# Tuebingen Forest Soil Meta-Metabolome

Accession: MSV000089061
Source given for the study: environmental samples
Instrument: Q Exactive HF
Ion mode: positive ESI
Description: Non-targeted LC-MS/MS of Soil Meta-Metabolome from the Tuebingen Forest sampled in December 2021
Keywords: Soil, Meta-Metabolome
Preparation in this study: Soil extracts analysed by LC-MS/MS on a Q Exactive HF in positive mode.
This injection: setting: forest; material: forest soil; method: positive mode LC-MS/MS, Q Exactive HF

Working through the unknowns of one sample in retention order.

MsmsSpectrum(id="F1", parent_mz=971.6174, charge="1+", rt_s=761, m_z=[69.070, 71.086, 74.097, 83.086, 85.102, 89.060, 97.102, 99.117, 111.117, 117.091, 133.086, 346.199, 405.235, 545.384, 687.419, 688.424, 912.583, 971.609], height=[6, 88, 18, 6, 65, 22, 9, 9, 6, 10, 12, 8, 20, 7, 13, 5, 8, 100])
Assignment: Fragments with one fitting formula: 117.091 C6H13O2+, 111.117 C8H15+, 99.117 C7H15+, 97.102 C7H13+, 89.060 C4H9O2+, 85.102 C6H13+, 83.086 C6H11+, 69.070 C5H9+. No confident formula. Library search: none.

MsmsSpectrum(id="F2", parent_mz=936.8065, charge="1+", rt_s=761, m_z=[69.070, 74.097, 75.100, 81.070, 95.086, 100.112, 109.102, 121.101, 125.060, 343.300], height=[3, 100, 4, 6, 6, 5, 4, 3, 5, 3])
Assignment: Fragments with one fitting formula: 125.060 C7H9O2+, 95.086 C7H11+. No confident formula. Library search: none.

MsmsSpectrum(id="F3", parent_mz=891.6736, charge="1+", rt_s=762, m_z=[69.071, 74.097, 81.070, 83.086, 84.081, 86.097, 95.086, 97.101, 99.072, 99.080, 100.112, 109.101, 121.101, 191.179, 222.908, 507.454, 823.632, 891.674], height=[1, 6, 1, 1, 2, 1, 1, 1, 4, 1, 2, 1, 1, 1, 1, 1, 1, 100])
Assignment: Fragments with one fitting formula: 109.101 C8H13+, 100.112 C6H14N+, 97.101 C7H13+, 95.086 C7H11+, 86.097 C5H12N+, 83.086 C6H11+, 81.070 C6H9+. No confident formula. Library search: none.

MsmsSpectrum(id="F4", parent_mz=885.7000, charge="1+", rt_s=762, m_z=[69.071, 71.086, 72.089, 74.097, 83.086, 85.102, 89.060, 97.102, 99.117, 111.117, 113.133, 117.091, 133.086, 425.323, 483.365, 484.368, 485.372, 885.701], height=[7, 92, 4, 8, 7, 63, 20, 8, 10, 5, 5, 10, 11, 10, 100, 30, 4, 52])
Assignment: Fragments with one fitting formula: 117.091 C6H13O2+, 113.133 C8H17+, 99.117 C7H15+, 97.102 C7H13+, 89.060 C4H9O2+, 85.102 C6H13+, 83.086 C6H11+. No confident formula. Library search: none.

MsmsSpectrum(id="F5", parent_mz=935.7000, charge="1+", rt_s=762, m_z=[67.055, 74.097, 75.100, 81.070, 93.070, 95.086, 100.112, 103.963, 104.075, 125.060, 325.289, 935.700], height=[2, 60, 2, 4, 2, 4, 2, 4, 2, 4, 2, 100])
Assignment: Fragments with one fitting formula: 125.060 C7H9O2+, 95.086 C7H11+, 81.070 C6H9+. No confident formula. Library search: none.

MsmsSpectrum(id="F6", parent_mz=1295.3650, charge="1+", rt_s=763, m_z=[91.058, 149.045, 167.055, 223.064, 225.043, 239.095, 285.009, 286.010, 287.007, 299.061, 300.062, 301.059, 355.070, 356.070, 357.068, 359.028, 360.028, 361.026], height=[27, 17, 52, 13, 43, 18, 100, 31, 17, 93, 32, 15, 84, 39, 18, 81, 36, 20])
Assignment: Likely siloxane background ion.

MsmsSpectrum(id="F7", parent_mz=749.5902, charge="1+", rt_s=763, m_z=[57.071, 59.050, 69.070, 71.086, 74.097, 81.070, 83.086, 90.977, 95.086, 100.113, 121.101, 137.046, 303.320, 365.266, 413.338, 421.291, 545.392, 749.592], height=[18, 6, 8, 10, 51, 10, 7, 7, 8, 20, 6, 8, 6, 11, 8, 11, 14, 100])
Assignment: Fragments with one fitting formula: 137.046 C5H5N4O+, 100.113 C6H14N+, 95.086 C7H11+, 81.070 C6H9+, 69.070 C5H9+. No confident formula. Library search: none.

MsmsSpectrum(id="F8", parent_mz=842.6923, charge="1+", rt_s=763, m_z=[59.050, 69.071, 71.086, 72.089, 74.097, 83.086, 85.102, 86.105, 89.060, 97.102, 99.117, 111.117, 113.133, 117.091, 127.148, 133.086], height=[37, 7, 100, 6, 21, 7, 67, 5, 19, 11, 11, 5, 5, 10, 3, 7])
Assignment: Fragments with one fitting formula: 117.091 C6H13O2+, 113.133 C8H17+, 99.117 C7H15+, 97.102 C7H13+, 89.060 C4H9O2+, 85.102 C6H13+, 83.086 C6H11+, 74.097 C4H12N+. No confident formula. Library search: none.

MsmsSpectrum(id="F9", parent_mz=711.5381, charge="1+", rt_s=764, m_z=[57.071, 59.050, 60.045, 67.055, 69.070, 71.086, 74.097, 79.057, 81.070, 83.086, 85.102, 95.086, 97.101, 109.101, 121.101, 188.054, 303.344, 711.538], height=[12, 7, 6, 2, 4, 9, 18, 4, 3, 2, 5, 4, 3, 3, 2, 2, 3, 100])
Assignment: Fragments with one fitting formula: 109.101 C8H13+, 97.101 C7H13+, 85.102 C6H13+, 83.086 C6H11+, 81.070 C6H9+, 69.070 C5H9+, 67.055 C5H7+. No confident formula. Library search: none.

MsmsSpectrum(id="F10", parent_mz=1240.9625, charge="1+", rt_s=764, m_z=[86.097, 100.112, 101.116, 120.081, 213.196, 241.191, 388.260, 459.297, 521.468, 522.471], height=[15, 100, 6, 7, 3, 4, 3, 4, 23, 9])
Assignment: Fragments with one fitting formula: 120.081 C8H10N+, 100.112 C6H14N+, 86.097 C5H12N+. No confident formula. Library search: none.

MsmsSpectrum(id="F11", parent_mz=568.5298, charge="1+", rt_s=764, m_z=[57.071, 60.045, 67.055, 69.071, 74.097, 79.055, 81.070, 83.086, 89.060, 93.070, 95.086, 107.086, 121.101, 133.086, 264.268, 282.279, 550.520, 551.523], height=[38, 89, 41, 37, 54, 31, 56, 33, 100, 30, 48, 28, 48, 53, 37, 60, 94, 43], ann=["C4H9+", "C2H6NO+", "C5H7+", "C5H9+", "C4H12N+", "C6H7+", "C6H9+", "C6H11+", "", "C7H9+", "C7H11+", "C8H11+", "", "", "C18H34N+", "C18H36NO+", "C35H68NO3+ (H2O lost)", ""])
Assignment: Likely the lipid Cer 35:1;O3 (C35H69NO4, [M+H]+).

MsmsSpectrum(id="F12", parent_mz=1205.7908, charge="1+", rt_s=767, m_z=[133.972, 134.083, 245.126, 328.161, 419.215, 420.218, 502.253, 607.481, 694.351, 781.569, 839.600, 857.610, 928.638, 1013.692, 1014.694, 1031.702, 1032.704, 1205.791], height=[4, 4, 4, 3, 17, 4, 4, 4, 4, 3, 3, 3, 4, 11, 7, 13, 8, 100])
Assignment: No confident formula. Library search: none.

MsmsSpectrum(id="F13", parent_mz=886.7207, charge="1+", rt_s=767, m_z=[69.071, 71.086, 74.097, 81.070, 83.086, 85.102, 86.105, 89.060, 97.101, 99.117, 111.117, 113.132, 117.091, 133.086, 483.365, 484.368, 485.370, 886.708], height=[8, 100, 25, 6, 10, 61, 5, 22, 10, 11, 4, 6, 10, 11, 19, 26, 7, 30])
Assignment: Fragments with one fitting formula: 117.091 C6H13O2+, 113.132 C8H17+, 99.117 C7H15+, 97.101 C7H13+, 89.060 C4H9O2+, 85.102 C6H13+, 83.086 C6H11+, 81.070 C6H9+. No confident formula. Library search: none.

MsmsSpectrum(id="F14", parent_mz=710.6137, charge="1+", rt_s=768, m_z=[57.071, 59.050, 60.045, 69.071, 71.086, 72.089, 74.097, 83.086, 85.102, 89.060, 95.086, 97.102, 99.117, 113.133, 117.091, 119.086, 133.086, 188.057], height=[99, 43, 7, 9, 100, 6, 16, 8, 66, 12, 5, 10, 11, 7, 11, 6, 5, 8], ann=["C4H9+", "C3H7O+", "", "C5H9+", "C5H11+", "", "", "C6H11+", "C6H13+", "", "C7H11+", "C7H13+", "C7H15+", "C8H17+", "C6H13O2+", "C9H11+", "", ""])
Assignment: Best ion formula, uncertain: C39H84NO9+.

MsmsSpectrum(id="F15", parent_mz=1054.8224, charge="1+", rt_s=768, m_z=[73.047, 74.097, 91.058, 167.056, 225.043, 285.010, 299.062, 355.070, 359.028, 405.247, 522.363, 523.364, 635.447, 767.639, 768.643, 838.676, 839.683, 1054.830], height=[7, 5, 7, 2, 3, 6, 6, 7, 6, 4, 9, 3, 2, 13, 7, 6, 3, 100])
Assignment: Likely siloxane background ion.

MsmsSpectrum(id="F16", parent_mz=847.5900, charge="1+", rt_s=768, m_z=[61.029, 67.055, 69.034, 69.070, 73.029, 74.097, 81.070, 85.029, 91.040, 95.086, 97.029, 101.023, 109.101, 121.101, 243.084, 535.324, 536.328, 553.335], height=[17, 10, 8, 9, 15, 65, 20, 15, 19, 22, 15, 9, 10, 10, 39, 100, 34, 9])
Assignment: Fragments with one fitting formula: 109.101 C8H13+, 101.023 C4H5O3+, 97.029 C5H5O2+, 95.086 C7H11+, 81.070 C6H9+, 69.070 C5H9+, 69.034 C4H5O+. No confident formula. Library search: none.

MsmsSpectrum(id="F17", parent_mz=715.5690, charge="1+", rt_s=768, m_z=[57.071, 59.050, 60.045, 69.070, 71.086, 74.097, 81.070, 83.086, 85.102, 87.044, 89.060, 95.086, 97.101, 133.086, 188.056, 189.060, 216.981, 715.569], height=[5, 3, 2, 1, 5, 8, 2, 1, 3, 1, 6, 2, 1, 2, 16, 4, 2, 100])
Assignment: Fragments with one fitting formula: 97.101 C7H13+, 95.086 C7H11+, 89.060 C4H9O2+, 87.044 C4H7O2+, 85.102 C6H13+, 83.086 C6H11+, 81.070 C6H9+, 71.086 C5H11+, 69.070 C5H9+. No confident formula. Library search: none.

MsmsSpectrum(id="F18", parent_mz=556.5297, charge="1+", rt_s=770, m_z=[57.071, 60.045, 67.055, 69.070, 71.086, 74.097, 81.070, 83.086, 89.060, 95.086, 133.086, 217.005, 256.263, 264.269, 282.279, 300.289, 538.518, 539.523], height=[29, 100, 9, 9, 12, 13, 12, 9, 45, 15, 21, 14, 10, 24, 30, 21, 24, 9], ann=["C4H9+", "C2H6NO+", "C5H7+", "C5H9+", "C5H11+", "C4H12N+", "C6H9+", "C6H11+", "", "C7H11+", "", "", "C16H34NO+", "C18H34N+", "C18H36NO+", "", "", ""])
Assignment: A weak lead: Cer 34:0;O3, C34H69NO4, [M+H]+.

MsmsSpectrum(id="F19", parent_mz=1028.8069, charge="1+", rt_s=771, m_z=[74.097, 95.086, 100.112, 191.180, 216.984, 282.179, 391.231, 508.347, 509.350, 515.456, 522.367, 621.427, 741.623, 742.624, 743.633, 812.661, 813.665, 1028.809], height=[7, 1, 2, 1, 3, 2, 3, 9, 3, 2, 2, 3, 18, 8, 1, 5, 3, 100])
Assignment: Fragments with one fitting formula: 100.112 C6H14N+, 95.086 C7H11+, 74.097 C4H12N+. No confident formula. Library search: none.

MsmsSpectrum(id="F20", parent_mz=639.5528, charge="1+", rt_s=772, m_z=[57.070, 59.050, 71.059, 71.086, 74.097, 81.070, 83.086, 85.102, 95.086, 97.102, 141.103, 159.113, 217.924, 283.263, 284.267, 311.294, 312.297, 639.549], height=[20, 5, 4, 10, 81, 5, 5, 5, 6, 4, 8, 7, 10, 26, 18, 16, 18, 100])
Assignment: Fragments with one fitting formula: 141.103 C7H13N2O+, 97.102 C7H13+, 95.086 C7H11+, 85.102 C6H13+, 83.086 C6H11+, 81.070 C6H9+, 71.086 C5H11+. No confident formula. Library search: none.

MsmsSpectrum(id="F21", parent_mz=586.5403, charge="1+", rt_s=773, m_z=[57.071, 60.045, 67.055, 69.070, 71.086, 74.097, 81.071, 83.086, 86.060, 95.086, 97.101, 216.857, 250.253, 268.264, 269.266, 282.279, 286.274, 568.532], height=[20, 100, 11, 12, 14, 18, 14, 12, 12, 14, 9, 19, 30, 39, 9, 12, 17, 12], ann=["C4H9+", "C2H6NO+", "C5H7+", "C5H9+", "C5H11+", "C4H12N+", "C6H9+", "C6H11+", "C4H8NO+", "C7H11+", "C7H13+", "", "C17H32N+", "C17H34NO+", "", "C18H36NO+", "C17H36NO2+", "C35H70NO4+ (H2O lost)"])
Assignment: C35H72NO5+; most likely C35H71NO5 as [M+H]+. No structure assigned. Likely class: Sphingolipids.

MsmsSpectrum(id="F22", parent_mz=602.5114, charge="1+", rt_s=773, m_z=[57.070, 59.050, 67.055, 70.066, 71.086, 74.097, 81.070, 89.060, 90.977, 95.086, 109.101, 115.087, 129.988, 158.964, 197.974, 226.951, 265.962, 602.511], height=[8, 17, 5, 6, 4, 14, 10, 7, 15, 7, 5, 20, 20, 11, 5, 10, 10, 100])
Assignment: Composition C36H69NNaO4+; not identified further. Another ion of the same compound would help confirm this.

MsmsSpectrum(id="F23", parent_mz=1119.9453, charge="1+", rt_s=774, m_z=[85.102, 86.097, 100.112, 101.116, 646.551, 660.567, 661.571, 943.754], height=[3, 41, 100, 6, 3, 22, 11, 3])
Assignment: Fragments with one fitting formula: 100.112 C6H14N+, 86.097 C5H12N+. No confident formula. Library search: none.

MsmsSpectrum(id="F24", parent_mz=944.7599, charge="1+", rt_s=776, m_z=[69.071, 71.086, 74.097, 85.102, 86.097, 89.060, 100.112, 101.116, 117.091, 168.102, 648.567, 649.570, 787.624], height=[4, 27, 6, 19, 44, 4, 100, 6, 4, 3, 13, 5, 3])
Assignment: Fragments with one fitting formula: 100.112 C6H14N+, 86.097 C5H12N+, 85.102 C6H13+. No confident formula. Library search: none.

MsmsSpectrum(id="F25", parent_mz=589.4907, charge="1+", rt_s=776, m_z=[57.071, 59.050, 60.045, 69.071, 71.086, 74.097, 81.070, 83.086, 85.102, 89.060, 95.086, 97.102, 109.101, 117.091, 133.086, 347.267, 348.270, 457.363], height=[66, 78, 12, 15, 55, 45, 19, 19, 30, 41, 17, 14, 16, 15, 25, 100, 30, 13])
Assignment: Fragments with one fitting formula: 117.091 C6H13O2+, 109.101 C8H13+, 97.102 C7H13+, 95.086 C7H11+, 89.060 C4H9O2+, 85.102 C6H13+, 83.086 C6H11+, 81.070 C6H9+, 60.045 C2H6NO+. No confident formula. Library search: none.
